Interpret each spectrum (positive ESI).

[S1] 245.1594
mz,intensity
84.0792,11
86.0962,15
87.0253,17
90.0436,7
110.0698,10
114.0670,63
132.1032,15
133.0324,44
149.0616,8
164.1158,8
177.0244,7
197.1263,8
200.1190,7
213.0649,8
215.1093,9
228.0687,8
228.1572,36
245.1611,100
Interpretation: Fragments with one fitting formula: 86.0962 C5H12N+. Eluted at 109 s.

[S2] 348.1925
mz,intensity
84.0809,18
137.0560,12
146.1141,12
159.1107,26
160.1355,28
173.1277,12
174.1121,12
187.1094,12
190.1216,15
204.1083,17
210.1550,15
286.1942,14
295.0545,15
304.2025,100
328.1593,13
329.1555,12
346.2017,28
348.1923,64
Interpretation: Precursor loses CO2 to 304.2025. Fragments with one fitting formula: 84.0809 C5H10N+. Eluted at 192 s.

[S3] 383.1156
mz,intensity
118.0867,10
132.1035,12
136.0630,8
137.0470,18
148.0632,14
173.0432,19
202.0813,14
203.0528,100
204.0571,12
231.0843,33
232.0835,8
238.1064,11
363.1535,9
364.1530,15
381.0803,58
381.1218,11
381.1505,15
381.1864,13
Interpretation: Ion formula C12H24NaO12+; adduct and structure open. A better scan would help confirm this. Eluted at 17 s.

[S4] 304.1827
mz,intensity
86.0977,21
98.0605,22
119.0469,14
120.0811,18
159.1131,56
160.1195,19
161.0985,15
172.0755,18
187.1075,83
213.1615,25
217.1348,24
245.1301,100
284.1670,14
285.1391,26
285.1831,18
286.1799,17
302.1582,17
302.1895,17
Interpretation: Fragments with one fitting formula: 120.0811 C8H10N+, 98.0605 C5H8NO+. Eluted at 109 s.

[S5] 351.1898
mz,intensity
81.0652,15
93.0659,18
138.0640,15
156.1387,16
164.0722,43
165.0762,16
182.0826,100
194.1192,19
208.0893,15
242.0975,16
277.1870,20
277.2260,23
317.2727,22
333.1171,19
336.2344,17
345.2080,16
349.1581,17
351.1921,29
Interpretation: Tentative composition C18H27N2O5+. A better scan would help confirm this. Eluted at 206 s.

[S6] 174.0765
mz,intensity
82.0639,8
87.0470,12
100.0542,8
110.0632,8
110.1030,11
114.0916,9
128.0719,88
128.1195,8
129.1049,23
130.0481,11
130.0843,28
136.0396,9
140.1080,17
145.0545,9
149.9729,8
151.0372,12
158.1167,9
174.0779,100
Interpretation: Precursor loses CH2O2 to 128.0719. Fragments with one fitting formula: 114.0916 C6H12NO+. Eluted at 23 s.

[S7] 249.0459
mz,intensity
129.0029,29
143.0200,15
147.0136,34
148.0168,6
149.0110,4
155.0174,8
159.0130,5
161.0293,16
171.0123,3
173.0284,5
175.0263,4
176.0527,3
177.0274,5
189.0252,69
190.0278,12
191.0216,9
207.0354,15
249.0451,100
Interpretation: Precursor loses C2H2O to 207.0354, C2H4O2 to 189.0252. Eluted at 16 s.

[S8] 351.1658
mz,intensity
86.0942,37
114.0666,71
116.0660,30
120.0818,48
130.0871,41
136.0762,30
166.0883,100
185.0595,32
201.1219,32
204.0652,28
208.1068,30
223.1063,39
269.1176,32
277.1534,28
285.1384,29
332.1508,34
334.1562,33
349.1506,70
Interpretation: Tentative composition C16H23N4O5+. A better scan would help confirm this. Eluted at 117 s.

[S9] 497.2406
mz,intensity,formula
86.0962,5,C5H12N+
110.0710,5,C5H8N3+
131.0523,5,
136.0769,11,C8H10NO+
163.0378,5,
193.1033,4,
204.0608,4,C6H10N3O5+
207.0661,5,
207.1129,8,C11H15N2O2+
229.1569,4,
230.0480,6,
263.1387,100,C14H19N2O3+
264.1572,5,
441.7022,6,
494.2541,12,
495.2413,11,
495.2701,7,
497.2426,20,C26H33N4O6+ (precursor)
Interpretation: Tentative composition C26H33N4O6+. A better scan would help confirm this. Confidence 0.78. Eluted at 173 s.

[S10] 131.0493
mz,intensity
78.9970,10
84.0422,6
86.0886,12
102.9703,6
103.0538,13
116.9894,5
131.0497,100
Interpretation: C9H7O+; most likely C9H6O as [M+H]+. No structure assigned. Eluted at 180 s.

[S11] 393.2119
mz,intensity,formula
120.0804,56,C8H10N+
130.0640,13,
144.0818,13,C10H10N+
172.0751,19,C11H10NO+
175.0865,20,C10H11N2O+
189.1000,11,
199.1451,13,C10H19N2O2+
200.0672,11,C7H10N3O4+
217.0984,21,C12H13N2O2+
228.1364,16,
234.1263,100,C14H18O3+•
234.1595,12,C13H20N3O+
262.1160,94,
279.1792,11,
376.1854,14,C19H26N3O5+ loss of NH3
391.1067,11,
391.2149,11,
391.6686,11,
Interpretation: Tentative composition C19H29N4O5+. A better scan would help confirm this. Confidence 0.77. Eluted at 169 s.
Possible structures for C19H28N4O5 [M+H]+ (probability): CC(C)CC(NC(=O)C(Cc1ccccc1)NC(=O)CNC(=O)CN)C(=O)O, p=10% | Phe-Asn-Ile, CCC(C)C(NC(=O)C(CC(N)=O)NC(=O)C(N)Cc1ccccc1)C(=O)O, p=8% | Phe-Asn-Leu, CC(C)CC(NC(=O)C(CC(N)=O)NC(=O)C(N)Cc1ccccc1)C(=O)O, p=5% | Asn-Phe-Ile, CCC(C)C(NC(=O)C(Cc1ccccc1)NC(=O)C(N)CC(N)=O)C(=O)O, p=4% | Asn-Phe-Leu, CC(C)CC(NC(=O)C(Cc1ccccc1)NC(=O)C(N)CC(N)=O)C(=O)O, p=3% | not listed, p=70%

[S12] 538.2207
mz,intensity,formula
206.1159,20,
213.1254,11,C13H15N3+•
214.0567,8,C5H12NO8+
220.0944,9,
221.1264,7,
222.1133,18,C12H16NO3+
273.1214,8,
276.2114,9,C13H30N3OS+
277.1877,28,
292.2028,8,C16H26N3O2+
294.2204,15,
349.1612,8,
458.2676,100,C25H36N3O5+ loss of SO3
459.2686,24,
535.2557,13,
536.2072,10,
536.3092,9,
538.2202,47,C25H36N3O8S+ (precursor)
Interpretation: Tentative composition C25H36N3O8S+. A better scan would help confirm this. Confidence 0.69. Eluted at 147 s.

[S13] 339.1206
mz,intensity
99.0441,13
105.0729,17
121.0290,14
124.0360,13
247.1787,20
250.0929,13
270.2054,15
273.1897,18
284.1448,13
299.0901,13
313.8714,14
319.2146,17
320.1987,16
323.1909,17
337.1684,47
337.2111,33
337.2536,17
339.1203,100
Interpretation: Tentative composition C18H20NaO5+. Another ion of the same compound would help confirm this. Some main peaks are unassigned, so the spectrum may be mixed. Eluted at 190 s.

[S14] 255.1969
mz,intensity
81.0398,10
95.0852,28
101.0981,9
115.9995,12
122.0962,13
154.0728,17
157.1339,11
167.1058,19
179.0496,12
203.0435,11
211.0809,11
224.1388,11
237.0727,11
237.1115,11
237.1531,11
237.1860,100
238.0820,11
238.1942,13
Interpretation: Tentative composition C15H27O3+. A better scan would help confirm this. Eluted at 210 s.

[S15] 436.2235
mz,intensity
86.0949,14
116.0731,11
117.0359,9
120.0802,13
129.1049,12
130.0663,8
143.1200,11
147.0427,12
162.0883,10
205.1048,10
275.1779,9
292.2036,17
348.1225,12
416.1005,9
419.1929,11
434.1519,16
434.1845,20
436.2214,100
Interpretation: Tentative composition C25H30N3O4+. A better scan would help confirm this. Eluted at 175 s.

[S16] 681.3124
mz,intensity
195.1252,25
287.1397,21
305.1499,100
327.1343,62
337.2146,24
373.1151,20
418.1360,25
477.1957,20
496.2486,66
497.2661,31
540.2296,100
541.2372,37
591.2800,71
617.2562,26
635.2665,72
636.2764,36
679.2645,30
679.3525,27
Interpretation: Unknown. Eluted at 194 s.

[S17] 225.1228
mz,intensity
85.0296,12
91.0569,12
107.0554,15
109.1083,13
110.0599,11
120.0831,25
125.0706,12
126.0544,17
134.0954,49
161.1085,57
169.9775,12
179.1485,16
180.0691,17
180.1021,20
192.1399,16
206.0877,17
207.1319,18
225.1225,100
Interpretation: Tentative composition C11H17N2O3+. A better scan would help confirm this. Eluted at 116 s.

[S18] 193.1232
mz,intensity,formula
107.0514,7,
133.1015,100,C10H13+ loss of C2H4O2
135.0431,17,
135.1171,23,C10H15+ loss of C2H2O2
146.0607,9,
147.1152,7,
154.0639,9,
155.1272,8,
160.1791,9,
161.1311,7,
170.9762,14,
171.0788,9,
175.0616,10,
175.1551,7,
178.0696,12,
180.0523,9,
181.0126,9,
193.1223,45,C12H17O2+ (precursor)
Interpretation: Tentative composition C12H17O2+. Confidence 0.68. Eluted at 160 s.
Possible structures for C12H16O2 [M+H]+ (probability): Dimethylbenzylcarbinyl acetate, CC(=O)OC(C)(C)Cc1ccccc1, p=25% | not listed, p=75%

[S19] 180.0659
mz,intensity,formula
105.0335,100,C7H5O+ loss of C2H5NO2
106.0372,13,
128.1092,5,
134.0579,5,
153.0757,4,
158.0999,3,
180.0674,36,C9H10NO3+ (precursor)
Interpretation: Tentative composition C9H10NO3+. Another ion of the same compound would help confirm this. Confidence 0.85. Eluted at 121 s.

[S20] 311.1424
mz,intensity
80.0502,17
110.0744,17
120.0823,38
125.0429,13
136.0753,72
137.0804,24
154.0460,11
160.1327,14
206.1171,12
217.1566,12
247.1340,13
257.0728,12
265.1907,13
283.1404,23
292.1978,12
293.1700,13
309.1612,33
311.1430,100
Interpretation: Fragments with one fitting formula: 80.0502 C5H6N+. Eluted at 175 s.

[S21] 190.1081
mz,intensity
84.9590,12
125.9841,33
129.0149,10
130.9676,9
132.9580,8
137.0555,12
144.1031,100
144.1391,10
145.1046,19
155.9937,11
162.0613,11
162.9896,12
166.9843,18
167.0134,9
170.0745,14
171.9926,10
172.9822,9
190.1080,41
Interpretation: Ion formula C8H16NO4+; adduct and structure open. A better scan would help confirm this. Eluted at 46 s.

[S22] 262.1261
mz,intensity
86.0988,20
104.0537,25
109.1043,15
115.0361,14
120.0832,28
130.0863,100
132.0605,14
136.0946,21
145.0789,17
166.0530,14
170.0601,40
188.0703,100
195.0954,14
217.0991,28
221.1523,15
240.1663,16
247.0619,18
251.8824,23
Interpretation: No confident match or formula. Eluted at 120 s.

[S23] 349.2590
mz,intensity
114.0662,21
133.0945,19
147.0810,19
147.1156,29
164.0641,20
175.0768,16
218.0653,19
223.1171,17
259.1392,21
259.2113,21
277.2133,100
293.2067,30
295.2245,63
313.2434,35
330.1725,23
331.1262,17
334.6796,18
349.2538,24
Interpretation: Ion formula C18H37O6+; adduct and structure open. A better scan would help confirm this. Some main peaks are unassigned, so the spectrum may be mixed. Eluted at 214 s.

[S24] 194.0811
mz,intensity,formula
76.0395,100,C2H6NO2+
91.0547,60,C7H7+
92.0575,10,
120.0831,9,
135.0442,5,C8H7O2+ loss of C2H5NO
148.0465,4,
148.0766,3,
149.1205,4,
161.0644,3,
162.0424,4,
174.0076,4,
176.0285,4,
176.0748,4,
194.0822,77,C10H12NO3+ (precursor)
Interpretation: [M+H]+ of C10H11NO3; best candidate, uncertain: Phenylacetylglycine, O=C(O)CNC(=O)Cc1ccccc1. A better scan would help confirm this. Confidence 0.54. Eluted at 137 s.
Possible structures for C10H11NO3 [M+H]+ (probability): Phenylacetylglycine, O=C(O)CNC(=O)Cc1ccccc1, p=54% | not listed, p=46%

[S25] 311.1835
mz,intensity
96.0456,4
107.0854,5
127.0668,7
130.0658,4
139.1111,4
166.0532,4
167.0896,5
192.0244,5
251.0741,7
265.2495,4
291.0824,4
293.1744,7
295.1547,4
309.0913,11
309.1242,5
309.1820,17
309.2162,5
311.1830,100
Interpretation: Precursor loses H2O to 293.1744. Fragments with one fitting formula: 130.0658 C9H8N+, 107.0854 C8H11+. Eluted at 151 s.

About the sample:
Species: Mus musculus
Acquired on: maXis
Material: feces
Treatment: normal chow diet
Method: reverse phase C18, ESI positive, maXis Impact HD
Strain: FVB
Time: 5 months
Extract: ethanol-water (9:1)
Antibiotics: none
Health: FVB none
Dataset: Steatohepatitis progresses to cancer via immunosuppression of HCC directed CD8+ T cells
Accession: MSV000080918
